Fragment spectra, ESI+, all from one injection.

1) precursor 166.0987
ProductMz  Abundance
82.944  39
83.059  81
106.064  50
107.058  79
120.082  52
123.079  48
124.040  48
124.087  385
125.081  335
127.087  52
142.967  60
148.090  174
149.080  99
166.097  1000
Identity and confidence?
Ion formula probably C8H12N3O+. This scan alone may not settle the call. RT = 553 s

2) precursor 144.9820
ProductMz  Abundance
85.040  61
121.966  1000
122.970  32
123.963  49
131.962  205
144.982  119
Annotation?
Reads as inorganic or metal-containing ion. RT = 555 s

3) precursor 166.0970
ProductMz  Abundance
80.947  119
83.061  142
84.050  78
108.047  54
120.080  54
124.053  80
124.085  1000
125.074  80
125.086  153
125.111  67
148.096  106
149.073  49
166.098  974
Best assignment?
Ion formula C8H12N3O+; adduct and structure open. This scan alone may not settle the call. RT = 555 s

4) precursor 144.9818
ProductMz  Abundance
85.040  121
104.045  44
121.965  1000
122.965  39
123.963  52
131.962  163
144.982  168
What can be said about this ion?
Reads as inorganic or metal-containing ion. RT = 555 s

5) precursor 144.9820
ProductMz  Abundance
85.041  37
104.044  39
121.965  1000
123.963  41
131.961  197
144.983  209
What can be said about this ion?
Reads as inorganic or metal-containing ion. RT = 557 s

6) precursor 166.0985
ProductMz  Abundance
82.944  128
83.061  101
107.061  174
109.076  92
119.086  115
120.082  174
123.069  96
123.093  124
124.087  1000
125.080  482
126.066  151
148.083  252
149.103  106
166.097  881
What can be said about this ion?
Losses from the precursor: C2H2O to 124.087, HNCO to 123.093. Low-mass fragments fit 119.086 C9H11+, 109.076 C6H9N2+, 83.061 C4H7N2+. No confident formula. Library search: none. RT = 558 s

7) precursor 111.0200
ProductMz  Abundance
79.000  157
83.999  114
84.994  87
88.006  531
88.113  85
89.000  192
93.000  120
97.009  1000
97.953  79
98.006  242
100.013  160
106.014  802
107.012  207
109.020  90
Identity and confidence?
Ion formula C2H8O3P+; adduct and structure open. This scan alone may not settle the call. Some main peaks are unassigned, so the spectrum may be mixed. RT = 558 s

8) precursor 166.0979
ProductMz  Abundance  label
83.060  194  C4H7N2+ loss of C4H5NO
107.052  70
111.063  44
124.087  452  C6H10N3+ loss of C2H2O
125.081  156
128.037  64
148.101  77
149.108  53
150.062  59
151.014  40
166.096  1000  precursor
Annotation?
C8H12N3O+; most likely C8H11N3O as [M+H]+. No structure assigned. This scan alone may not settle the call. RT = 560 s

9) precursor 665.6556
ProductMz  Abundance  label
100.111  476  C6H14N+
117.133  131
136.062  130
381.384  338  C24H49N2O+
382.390  142
383.137  171
383.399  314  C24H51N2O+
384.408  149
439.205  281
607.387  215
647.646  1000  C42H83N2O2+ loss of H2O
648.651  713
663.452  159
665.648  301  precursor
Annotation?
Tentatively the lipid Cer 42:2;O2 (C42H81NO3, [M+NH4]+). RT = 560 s

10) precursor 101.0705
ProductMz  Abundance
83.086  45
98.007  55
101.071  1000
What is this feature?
Ion formula probably C4H9N2O+. This scan alone may not settle the call. RT = 561 s

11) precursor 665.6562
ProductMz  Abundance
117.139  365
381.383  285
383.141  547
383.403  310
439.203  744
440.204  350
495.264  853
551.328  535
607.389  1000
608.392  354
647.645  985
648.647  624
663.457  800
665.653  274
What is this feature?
Ion formula C42H85N2O3+; adduct and structure open. This scan alone may not settle the call. Some main peaks are unassigned, so the spectrum may be mixed. RT = 561 s

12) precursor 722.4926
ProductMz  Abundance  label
251.046  103  C12H12O4P+
327.078  302
383.141  224
439.204  472  C26H32O4P+
440.207  91
495.267  666  C30H40O4P+
496.269  219
551.328  148  C34H48O4P+ loss of C10H21NO
607.392  234
608.394  102
663.455  747  C42H64O4P+ loss of C2H5NO
664.458  441  C42H65O4P+•
685.436  1000
686.438  245
Which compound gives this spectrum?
Ion formula probably C44H69NO5P+. RT = 562 s

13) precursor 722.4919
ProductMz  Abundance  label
251.047  98
327.077  194
383.141  143
439.204  339  C26H32O4P+
440.207  79
495.265  593  C30H40O4P+
496.270  187
551.326  135  C34H48O4P+ loss of C10H21NO
607.391  273  C38H56O4P+ loss of C6H13NO
608.394  99
663.455  794  C42H64O4P+ loss of C2H5NO
664.459  357
685.435  1000
686.441  252
Which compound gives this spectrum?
Ion formula probably C44H69NO5P+. RT = 563 s

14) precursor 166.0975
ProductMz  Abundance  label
83.047  71
83.059  122  C4H7N2+ loss of C4H5NO
84.962  74
85.049  74
97.075  74  C5H9N2+ loss of C3H3NO
121.084  95
122.083  140  C7H10N2+•
124.087  493  C6H10N3+ loss of C2H2O
126.099  71
136.050  119  C6H6N3O+ loss of C2H6
148.101  125
149.055  71
150.059  68
166.098  1000  precursor
Identity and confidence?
C8H12N3O+; most likely C8H11N3O as [M+H]+. No structure assigned. This scan alone may not settle the call. RT = 565 s.
Possible structures for C8H11N3O [M+H]+ (probability): N-(2,5-dimethylpyrimidin-4-yl)acetamide, CC(=O)Nc1nc(C)ncc1C (in silico), p=7%; CC(=O)Nc1cnc(C)nc1C (in silico), p=3%; CC(=O)Nc1nc(C)cnc1C (in silico), p=3%; other, p=87%

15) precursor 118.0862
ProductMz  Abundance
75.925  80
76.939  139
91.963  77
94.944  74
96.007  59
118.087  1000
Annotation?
Ion formula C5H12NO2+; adduct and structure open. RT = 567 s

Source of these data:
Instrument: maXis
This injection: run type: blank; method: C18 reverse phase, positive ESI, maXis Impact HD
Data set: HMP cultures full set
Repository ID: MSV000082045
